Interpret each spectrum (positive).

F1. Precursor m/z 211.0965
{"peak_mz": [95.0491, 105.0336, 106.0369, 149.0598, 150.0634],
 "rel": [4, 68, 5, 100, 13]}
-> [M+H]+ of C11H14O4; a weak lead is 2-(2-Hydroxyethoxy)ethyl benzoate, O=C(OCCOCCO)c1ccccc1 or something close to it. Class: Benzene and substituted derivatives. Estimated probability 0.52. Retention time: 3 s.
Ranked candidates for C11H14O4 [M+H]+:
  2-(2-Hydroxyethoxy)ethyl benzoate, O=C(OCCOCCO)c1ccccc1 44%
  other 56%
Annotated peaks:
  105.0336 C7H5O+
  149.0598 C9H9O2+

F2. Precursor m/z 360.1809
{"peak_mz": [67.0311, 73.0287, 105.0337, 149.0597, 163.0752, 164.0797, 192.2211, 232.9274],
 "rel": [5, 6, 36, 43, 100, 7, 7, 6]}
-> Tentatively Di(propylene glycol) dibenzoate, CC(COCC(C)OC(=O)c1ccccc1)OC(=O)c1ccccc1 (C20H22O5, [M+NH4]+). Class: Benzene and substituted derivatives. Estimated probability 0.60. Retention time: 4 s.
Ranked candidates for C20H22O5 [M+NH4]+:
  Di(propylene glycol) dibenzoate, CC(COCC(C)OC(=O)c1ccccc1)OC(=O)c1ccccc1 60%
  2-(2-benzoyloxypropoxy)propyl benzoate, CC(COC(=O)c1ccccc1)OCC(C)OC(=O)c1ccccc1 14%
  2-(1-benzoyloxypropan-2-yloxy)propyl benzoate, CC(COC(=O)c1ccccc1)OC(C)COC(=O)c1ccccc1 6%
  3-(3-benzoyloxypropoxy)propyl benzoate, O=C(OCCCOCCCOC(=O)c1ccccc1)c1ccccc1 4%
  other 16%
Annotated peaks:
  73.0287 C3H5O2+
  105.0337 C7H5O+
  149.0597 C9H9O2+
  163.0752 C10H11O2+

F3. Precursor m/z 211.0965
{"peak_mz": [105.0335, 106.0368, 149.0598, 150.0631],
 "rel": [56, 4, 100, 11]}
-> [M+H]+ of C11H14O4; a weak lead is 2-(2-Hydroxyethoxy)ethyl benzoate, O=C(OCCOCCO)c1ccccc1 or something close to it. Class: Benzene and substituted derivatives. Estimated probability 0.52. Retention time: 13 s.
Ranked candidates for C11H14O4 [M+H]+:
  2-(2-Hydroxyethoxy)ethyl benzoate, O=C(OCCOCCO)c1ccccc1 44%
  other 56%
Annotated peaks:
  105.0335 C7H5O+
  149.0598 C9H9O2+

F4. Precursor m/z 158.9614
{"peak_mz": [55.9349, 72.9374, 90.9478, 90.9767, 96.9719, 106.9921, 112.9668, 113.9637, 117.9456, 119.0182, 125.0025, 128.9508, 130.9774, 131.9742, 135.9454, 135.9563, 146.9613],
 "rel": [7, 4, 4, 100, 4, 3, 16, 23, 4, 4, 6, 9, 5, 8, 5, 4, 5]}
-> Reads as inorganic or metal-containing ion. Estimated probability 0.80. Retention time: 15 s.

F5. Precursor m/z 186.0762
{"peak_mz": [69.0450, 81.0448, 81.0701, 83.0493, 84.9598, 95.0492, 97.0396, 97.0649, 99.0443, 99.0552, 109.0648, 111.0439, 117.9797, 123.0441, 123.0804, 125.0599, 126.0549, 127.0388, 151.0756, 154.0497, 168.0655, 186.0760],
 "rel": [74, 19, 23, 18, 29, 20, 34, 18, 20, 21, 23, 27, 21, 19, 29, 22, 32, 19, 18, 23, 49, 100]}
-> Ion formula C8H12NO4+; adduct and structure open. Estimated probability 0.99. Retention time: 24 s.
Annotated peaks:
  81.0701 C6H9+
  83.0493 C5H7O+
  95.0492 C6H7O+
  97.0649 C6H9O+
  99.0443 C5H7O2+
  109.0648 C7H9O+
  111.0439 C6H7O2+
  123.0441 C7H7O2+
  125.0599 C7H9O2+
  126.0549 C6H8NO2+
  127.0388 C6H7O3+
  154.0497 C7H8NO3+
  168.0655 C8H10NO3+
  186.0760 C8H12NO4+ (precursor)

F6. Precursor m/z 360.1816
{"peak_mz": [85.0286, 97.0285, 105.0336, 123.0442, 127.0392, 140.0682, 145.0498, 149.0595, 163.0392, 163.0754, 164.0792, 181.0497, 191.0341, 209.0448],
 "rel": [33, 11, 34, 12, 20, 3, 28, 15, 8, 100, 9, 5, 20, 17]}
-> [M+NH4]+ of C20H22O5; a weak lead is Di(propylene glycol) dibenzoate, CC(COCC(C)OC(=O)c1ccccc1)OC(=O)c1ccccc1 or something close to it. Class: Benzene and substituted derivatives. This scan alone may not settle the call. Estimated probability 0.57. Retention time: 25 s.
Ranked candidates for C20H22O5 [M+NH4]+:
  Di(propylene glycol) dibenzoate, CC(COCC(C)OC(=O)c1ccccc1)OC(=O)c1ccccc1 26%
  2-(2-benzoyloxypropoxy)propyl benzoate, CC(COC(=O)c1ccccc1)OCC(C)OC(=O)c1ccccc1 13%
  2-(1-benzoyloxypropan-2-yloxy)propyl benzoate, CC(COC(=O)c1ccccc1)OC(C)COC(=O)c1ccccc1 7%
  3-(3-benzoyloxypropoxy)propyl benzoate, O=C(OCCCOCCCOC(=O)c1ccccc1)c1ccccc1 4%
  other 50%
Annotated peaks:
  85.0286 C4H5O2+
  97.0285 C5H5O2+
  105.0336 C7H5O+
  123.0442 C7H7O2+
  127.0392 C6H7O3+
  145.0498 C6H9O4+
  149.0595 C9H9O2+
  163.0392 C9H7O3+
  163.0754 C10H11O2+
  181.0497 C9H9O4+
  191.0341 C10H7O4+
  209.0448 C10H9O5+

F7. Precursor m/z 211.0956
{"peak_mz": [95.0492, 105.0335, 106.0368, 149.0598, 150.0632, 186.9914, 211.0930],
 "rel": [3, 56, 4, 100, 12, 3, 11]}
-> [M+H]+ of C11H14O4; a weak lead is 2-(2-Hydroxyethoxy)ethyl benzoate, O=C(OCCOCCO)c1ccccc1 or something close to it. Class: Benzene and substituted derivatives. Estimated probability 0.52. Retention time: 26 s.
Ranked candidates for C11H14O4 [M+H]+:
  2-(2-Hydroxyethoxy)ethyl benzoate, O=C(OCCOCCO)c1ccccc1 44%
  other 56%
Annotated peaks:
  105.0335 C7H5O+
  149.0598 C9H9O2+

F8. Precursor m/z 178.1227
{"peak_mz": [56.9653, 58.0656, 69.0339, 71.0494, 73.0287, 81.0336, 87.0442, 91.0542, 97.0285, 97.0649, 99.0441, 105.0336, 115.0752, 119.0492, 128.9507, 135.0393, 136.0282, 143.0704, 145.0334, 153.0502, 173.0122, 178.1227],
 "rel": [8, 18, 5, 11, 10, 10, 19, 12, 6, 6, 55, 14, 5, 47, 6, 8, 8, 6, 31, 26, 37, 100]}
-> Best ion formula, uncertain: C11H16NO+. Retention time: 30 s.

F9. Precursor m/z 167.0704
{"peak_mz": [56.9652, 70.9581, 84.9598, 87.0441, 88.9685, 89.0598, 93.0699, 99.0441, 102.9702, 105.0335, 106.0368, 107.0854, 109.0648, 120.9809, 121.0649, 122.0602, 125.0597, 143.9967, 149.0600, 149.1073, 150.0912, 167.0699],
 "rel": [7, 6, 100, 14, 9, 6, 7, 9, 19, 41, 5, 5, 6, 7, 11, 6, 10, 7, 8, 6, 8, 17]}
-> C9H11O3+; most likely C9H10O3 as [M+H]+. No structure assigned. Retention time: 30 s.

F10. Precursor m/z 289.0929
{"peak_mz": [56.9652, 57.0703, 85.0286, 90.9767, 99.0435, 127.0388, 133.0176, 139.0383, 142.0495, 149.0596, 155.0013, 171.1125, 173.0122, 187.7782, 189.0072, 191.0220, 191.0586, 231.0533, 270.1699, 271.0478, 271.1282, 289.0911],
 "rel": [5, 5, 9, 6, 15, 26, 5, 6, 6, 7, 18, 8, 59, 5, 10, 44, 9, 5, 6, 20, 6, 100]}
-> Best ion formula, uncertain: C12H17O8+. This scan alone may not settle the call. Retention time: 33 s.

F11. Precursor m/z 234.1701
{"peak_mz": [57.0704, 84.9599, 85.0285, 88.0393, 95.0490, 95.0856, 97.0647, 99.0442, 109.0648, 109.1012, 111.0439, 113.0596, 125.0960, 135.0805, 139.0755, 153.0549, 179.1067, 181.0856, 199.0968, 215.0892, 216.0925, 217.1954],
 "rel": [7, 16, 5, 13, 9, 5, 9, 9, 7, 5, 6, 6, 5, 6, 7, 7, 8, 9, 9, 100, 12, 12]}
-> C11H24NO4+; most likely C11H20O4 as [M+NH4]+. No structure assigned. Retention time: 34 s.

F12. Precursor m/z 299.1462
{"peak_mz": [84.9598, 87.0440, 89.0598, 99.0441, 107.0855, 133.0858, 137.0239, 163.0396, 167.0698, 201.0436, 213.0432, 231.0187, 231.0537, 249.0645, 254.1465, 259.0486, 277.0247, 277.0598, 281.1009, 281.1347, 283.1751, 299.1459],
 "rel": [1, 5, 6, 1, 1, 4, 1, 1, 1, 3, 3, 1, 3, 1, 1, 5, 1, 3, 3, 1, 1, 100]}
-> C13H24NaO6+; most likely C13H24O6 as [M+Na]+. No structure assigned. Retention time: 35 s.

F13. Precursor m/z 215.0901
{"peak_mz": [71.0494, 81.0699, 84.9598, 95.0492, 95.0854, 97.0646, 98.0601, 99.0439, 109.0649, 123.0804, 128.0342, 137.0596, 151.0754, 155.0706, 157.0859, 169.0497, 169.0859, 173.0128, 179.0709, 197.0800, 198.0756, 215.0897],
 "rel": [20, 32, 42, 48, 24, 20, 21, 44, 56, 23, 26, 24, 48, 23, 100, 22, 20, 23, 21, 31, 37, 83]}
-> Mass differences fit H2O to 197.0800, CH2O2 to 169.0859. Low-mass fragments fit 157.0859 C8H13O3+, 155.0706 C8H11O3+, 109.0649 C7H9O+, 98.0601 C5H8NO+, 95.0854 C7H11+, 95.0492 C6H7O+, 81.0699 C6H9+, 71.0494 C4H7O+. Retention time: 35 s.

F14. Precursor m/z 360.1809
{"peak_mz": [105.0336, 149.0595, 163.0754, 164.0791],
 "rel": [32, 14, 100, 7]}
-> Tentatively Di(propylene glycol) dibenzoate, CC(COCC(C)OC(=O)c1ccccc1)OC(=O)c1ccccc1 (C20H22O5, [M+NH4]+). Class: Benzene and substituted derivatives. Estimated probability 0.62. Retention time: 36 s.
Ranked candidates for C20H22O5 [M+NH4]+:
  Di(propylene glycol) dibenzoate, CC(COCC(C)OC(=O)c1ccccc1)OC(=O)c1ccccc1 62%
  2-(2-benzoyloxypropoxy)propyl benzoate, CC(COC(=O)c1ccccc1)OCC(C)OC(=O)c1ccccc1 14%
  2-(1-benzoyloxypropan-2-yloxy)propyl benzoate, CC(COC(=O)c1ccccc1)OC(C)COC(=O)c1ccccc1 6%
  3-(3-benzoyloxypropoxy)propyl benzoate, O=C(OCCCOCCCOC(=O)c1ccccc1)c1ccccc1 4%
  other 14%
Annotated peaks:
  105.0336 C7H5O+
  149.0595 C9H9O2+
  163.0754 C10H11O2+

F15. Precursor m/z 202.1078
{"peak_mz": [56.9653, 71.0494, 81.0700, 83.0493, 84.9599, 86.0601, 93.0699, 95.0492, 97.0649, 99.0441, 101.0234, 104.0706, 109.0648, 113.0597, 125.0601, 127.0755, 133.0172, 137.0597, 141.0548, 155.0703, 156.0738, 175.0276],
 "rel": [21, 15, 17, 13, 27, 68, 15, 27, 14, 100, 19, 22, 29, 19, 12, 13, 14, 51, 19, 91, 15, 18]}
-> Likely 4-(4-oxopentanoylamino)butanoic acid, CC(=O)CCC(=O)NCCCC(=O)O (C9H15NO4, [M+H]+). Estimated probability 0.71. Retention time: 38 s.
Ranked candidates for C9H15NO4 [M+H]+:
  4-(4-oxopentanoylamino)butanoic acid, CC(=O)CCC(=O)NCCCC(=O)O 71%
  other 29%
Annotated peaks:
  71.0494 C4H7O+ (*CCC(C)=O)
  81.0700 C6H9+
  83.0493 C5H7O+
  86.0601 C4H8NO+
  93.0699 C7H9+
  95.0492 C6H7O+
  97.0649 C6H9O+
  99.0441 C5H7O2+ (*C(=O)CCC(C)=O)
  101.0234 C4H5O3+
  104.0706 C4H10NO2+ (*NCCCC(=O)O)
  109.0648 C7H9O+
  113.0597 C6H9O2+
  125.0601 C7H9O2+
  127.0755 C7H11O2+
  137.0597 C8H9O2+
  141.0548 C7H9O3+
  155.0703 C8H11O3+

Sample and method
Organism or sample type: Homo sapiens
Acquired on: Q Exactive
Study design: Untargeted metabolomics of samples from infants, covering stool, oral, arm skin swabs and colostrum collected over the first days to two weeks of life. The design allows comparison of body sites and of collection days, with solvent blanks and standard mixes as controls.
Material: arm skin swab
Method: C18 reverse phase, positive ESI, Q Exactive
Time: day 3
Extract: ethanol-water (9:1)
Keywords: SEED, untargeted metabolomics, fecal
